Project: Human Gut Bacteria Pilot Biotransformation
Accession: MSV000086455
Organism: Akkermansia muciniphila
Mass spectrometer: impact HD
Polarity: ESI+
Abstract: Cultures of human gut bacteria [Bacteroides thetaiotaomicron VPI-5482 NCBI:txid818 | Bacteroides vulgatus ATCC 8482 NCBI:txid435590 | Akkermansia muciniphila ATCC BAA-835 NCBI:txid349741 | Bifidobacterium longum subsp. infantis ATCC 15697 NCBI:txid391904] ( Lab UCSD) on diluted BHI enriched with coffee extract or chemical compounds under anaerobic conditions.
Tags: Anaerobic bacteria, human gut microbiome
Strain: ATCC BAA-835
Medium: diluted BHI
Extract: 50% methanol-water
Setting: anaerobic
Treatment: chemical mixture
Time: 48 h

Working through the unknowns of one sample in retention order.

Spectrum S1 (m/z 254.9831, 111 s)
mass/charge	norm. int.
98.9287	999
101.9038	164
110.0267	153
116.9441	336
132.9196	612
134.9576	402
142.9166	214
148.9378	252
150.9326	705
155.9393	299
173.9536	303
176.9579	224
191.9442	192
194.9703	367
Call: Likely inorganic or metal-containing ion. Confidence 0.80.

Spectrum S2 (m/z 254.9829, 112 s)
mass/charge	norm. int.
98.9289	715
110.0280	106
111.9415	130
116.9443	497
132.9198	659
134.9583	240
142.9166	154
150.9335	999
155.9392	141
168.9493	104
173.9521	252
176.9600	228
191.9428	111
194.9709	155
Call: Likely inorganic or metal-containing ion. Confidence 0.80.

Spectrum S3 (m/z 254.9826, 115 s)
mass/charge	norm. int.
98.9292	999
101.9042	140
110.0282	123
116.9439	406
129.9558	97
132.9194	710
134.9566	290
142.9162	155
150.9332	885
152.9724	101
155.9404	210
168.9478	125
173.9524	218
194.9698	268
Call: Likely inorganic or metal-containing ion. Confidence 0.80.

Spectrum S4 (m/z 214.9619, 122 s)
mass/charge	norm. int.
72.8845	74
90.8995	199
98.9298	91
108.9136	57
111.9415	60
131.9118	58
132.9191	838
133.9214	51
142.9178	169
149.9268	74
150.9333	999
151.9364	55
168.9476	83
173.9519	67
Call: Likely inorganic or metal-containing ion. Confidence 0.80.

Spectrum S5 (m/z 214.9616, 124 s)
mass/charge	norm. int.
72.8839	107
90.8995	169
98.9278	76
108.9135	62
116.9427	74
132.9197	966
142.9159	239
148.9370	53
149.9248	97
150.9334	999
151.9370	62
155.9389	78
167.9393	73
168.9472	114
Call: Likely inorganic or metal-containing ion. Confidence 0.80.

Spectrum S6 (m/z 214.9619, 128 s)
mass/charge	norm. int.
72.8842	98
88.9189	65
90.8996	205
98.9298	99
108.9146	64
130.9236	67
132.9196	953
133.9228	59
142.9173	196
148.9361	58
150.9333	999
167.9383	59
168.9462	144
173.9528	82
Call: Likely inorganic or metal-containing ion. Confidence 0.80.

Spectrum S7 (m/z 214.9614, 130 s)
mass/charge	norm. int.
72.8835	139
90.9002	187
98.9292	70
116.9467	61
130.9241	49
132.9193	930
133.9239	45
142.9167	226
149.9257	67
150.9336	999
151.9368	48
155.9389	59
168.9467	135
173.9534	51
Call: Likely inorganic or metal-containing ion. Confidence 0.80.

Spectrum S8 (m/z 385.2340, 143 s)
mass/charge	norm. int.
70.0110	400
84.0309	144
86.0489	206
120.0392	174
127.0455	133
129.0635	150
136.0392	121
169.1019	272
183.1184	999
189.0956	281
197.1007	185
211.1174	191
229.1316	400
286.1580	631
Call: Unknown.

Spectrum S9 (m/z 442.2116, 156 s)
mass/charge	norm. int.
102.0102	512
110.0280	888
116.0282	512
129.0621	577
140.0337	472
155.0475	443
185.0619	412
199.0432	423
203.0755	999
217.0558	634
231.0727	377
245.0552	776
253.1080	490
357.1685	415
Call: No annotation.

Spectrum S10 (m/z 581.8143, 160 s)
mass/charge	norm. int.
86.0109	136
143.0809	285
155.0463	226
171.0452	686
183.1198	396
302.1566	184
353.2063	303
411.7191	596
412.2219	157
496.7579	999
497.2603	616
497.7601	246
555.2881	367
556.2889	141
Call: No annotation.

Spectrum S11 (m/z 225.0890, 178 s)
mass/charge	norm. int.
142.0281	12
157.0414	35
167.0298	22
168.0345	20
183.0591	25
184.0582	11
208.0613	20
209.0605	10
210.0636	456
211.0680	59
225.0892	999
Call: Tentative formulas, best first: C10H13N2O4+ (score 0.67, explains 38%). If right, neutral C10H12N2O4, [M+H]+.

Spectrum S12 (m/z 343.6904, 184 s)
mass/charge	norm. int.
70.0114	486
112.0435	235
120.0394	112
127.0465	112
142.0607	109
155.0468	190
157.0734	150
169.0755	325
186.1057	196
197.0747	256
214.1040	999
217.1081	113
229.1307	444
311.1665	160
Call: No confident match or formula.

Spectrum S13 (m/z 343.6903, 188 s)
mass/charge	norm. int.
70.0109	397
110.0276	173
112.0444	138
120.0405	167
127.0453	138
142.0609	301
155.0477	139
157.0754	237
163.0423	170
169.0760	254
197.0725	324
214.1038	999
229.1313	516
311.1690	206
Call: Unknown.

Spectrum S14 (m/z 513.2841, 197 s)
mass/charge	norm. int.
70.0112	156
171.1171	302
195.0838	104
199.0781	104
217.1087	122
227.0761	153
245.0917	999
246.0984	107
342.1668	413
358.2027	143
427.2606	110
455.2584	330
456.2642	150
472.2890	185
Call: Unassigned.

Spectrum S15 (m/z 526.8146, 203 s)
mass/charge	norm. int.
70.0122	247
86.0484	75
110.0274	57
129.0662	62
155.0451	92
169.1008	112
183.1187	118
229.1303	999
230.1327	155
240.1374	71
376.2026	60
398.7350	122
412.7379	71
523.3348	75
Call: Not annotated.

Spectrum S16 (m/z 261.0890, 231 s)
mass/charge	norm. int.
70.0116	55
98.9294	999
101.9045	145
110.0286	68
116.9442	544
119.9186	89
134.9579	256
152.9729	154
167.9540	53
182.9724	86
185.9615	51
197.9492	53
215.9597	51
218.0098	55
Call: Likely inorganic or metal-containing ion. Confidence 0.80.

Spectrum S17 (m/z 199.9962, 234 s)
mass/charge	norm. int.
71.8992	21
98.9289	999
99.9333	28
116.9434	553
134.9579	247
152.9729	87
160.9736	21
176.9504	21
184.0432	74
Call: Likely inorganic or metal-containing ion. Confidence 0.80.

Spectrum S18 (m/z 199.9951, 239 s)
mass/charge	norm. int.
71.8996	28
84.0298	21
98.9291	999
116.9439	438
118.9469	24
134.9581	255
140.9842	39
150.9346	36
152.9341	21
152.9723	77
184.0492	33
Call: Likely inorganic or metal-containing ion. Confidence 0.80.

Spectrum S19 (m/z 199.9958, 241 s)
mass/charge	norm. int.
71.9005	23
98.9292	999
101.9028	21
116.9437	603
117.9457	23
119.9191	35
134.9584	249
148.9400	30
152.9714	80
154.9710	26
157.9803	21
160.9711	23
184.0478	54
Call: Likely inorganic or metal-containing ion. Confidence 0.80.

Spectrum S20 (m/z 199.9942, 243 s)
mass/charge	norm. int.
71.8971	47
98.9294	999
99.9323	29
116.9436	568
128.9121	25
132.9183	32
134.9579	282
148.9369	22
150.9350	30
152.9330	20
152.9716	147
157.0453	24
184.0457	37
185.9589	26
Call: Likely inorganic or metal-containing ion. Confidence 0.80.

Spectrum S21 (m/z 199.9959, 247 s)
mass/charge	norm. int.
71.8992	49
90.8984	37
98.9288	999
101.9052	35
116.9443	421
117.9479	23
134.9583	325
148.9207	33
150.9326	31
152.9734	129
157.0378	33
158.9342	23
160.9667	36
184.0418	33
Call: Likely inorganic or metal-containing ion. Confidence 0.80.

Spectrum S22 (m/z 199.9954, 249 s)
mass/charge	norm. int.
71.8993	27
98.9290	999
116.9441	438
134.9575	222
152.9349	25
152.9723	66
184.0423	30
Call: Likely inorganic or metal-containing ion. Confidence 0.80.

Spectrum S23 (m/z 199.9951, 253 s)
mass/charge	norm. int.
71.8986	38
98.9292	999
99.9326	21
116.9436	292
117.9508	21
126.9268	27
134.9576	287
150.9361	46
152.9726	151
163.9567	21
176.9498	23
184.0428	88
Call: Likely inorganic or metal-containing ion. Confidence 0.80.

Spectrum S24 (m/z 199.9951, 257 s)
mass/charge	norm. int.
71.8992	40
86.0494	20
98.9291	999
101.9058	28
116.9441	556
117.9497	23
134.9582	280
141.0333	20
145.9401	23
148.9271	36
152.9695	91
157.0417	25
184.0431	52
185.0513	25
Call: Likely inorganic or metal-containing ion. Confidence 0.80.

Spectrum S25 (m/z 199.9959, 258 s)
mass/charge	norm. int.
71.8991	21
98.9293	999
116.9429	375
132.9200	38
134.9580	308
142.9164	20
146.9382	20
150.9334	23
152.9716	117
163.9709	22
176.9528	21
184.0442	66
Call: Likely inorganic or metal-containing ion. Confidence 0.80.

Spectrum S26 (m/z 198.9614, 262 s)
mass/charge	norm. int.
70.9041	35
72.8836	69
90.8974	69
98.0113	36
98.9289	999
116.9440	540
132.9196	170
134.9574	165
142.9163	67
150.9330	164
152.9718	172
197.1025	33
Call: Likely inorganic or metal-containing ion. Confidence 0.80.

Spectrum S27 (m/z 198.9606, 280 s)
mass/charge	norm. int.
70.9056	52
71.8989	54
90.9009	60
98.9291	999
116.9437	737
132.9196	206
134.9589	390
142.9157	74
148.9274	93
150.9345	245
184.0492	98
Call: Likely inorganic or metal-containing ion. Confidence 0.80.

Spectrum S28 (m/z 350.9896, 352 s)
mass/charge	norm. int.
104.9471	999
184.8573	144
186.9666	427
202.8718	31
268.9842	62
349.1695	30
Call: Likely inorganic or metal-containing ion. Confidence 0.80.

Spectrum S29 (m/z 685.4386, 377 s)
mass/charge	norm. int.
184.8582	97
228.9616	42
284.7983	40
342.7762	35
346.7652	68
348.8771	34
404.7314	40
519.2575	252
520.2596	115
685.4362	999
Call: Ion formula probably C42H63NaO4P+. Another ion of the same compound would help confirm this.
